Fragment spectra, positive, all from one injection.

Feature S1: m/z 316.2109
95.0849 <74> C7H11+
102.0902 <208> C5H12NO+
105.0320 <141>
149.0600 <999> C9H9O2+
155.9995 <65>
169.0292 <67>
171.9368 <71>
178.0510 <67>
183.9668 <70>
190.0445 <63>
216.9436 <55>
221.0317 <55>
239.9531 <76>
247.0796 <69>
Best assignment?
C16H30NO5+; most likely C16H29NO5 as [M+H]+. No structure assigned. This scan alone may not settle the call. It comes off at 139 s.
Ranked candidates for C16H29NO5 [M+H]+: 15% COC(=O)CCC(=O)OCCN1C(C)(C)CC(O)CC1(C)C; 4% COC(=O)CCC(=O)OC1CC(C)(C)N(CCO)C(C)(C)C1 (in silico); 81% none of these

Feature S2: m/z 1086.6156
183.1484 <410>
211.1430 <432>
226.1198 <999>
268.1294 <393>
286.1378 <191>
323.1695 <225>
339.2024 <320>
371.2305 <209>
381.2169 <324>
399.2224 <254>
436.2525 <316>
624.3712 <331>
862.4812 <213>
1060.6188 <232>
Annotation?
Unassigned. It comes off at 311 s.

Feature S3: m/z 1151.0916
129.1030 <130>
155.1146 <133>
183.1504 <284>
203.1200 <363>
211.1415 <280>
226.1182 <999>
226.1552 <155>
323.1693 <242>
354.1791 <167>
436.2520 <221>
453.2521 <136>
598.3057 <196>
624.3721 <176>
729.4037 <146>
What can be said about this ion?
No confident match or formula. It comes off at 313 s.

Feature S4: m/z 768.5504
120.9649 <149>
164.0091 <337>
184.0744 <469>
203.1838 <134>
271.2408 <128> C20H31+
341.3106 <188>
603.5314 <126> C39H71O4+
625.5222 <503>
626.5363 <134>
627.5342 <999> C41H71O4+
628.5396 <381>
629.5472 <714> C41H73O4+
723.4957 <190> C41H72O8P+ (C2H7N lost)
766.5303 <230>
Which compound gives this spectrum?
Best ion formula, uncertain: C43H79NO8P+. Class: Glycerophospholipids. It comes off at 578 s.

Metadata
Species: Homo sapiens
Instrument: maXis
Study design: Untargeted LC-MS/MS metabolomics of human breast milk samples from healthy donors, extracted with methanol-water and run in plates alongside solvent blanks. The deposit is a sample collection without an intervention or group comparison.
Run details: clinical group: healthy; extract: methanol-water (4:1); method: positive ESI, C18 RP-UPLC, maXis Impact, 5 uL injection; material: breast milk
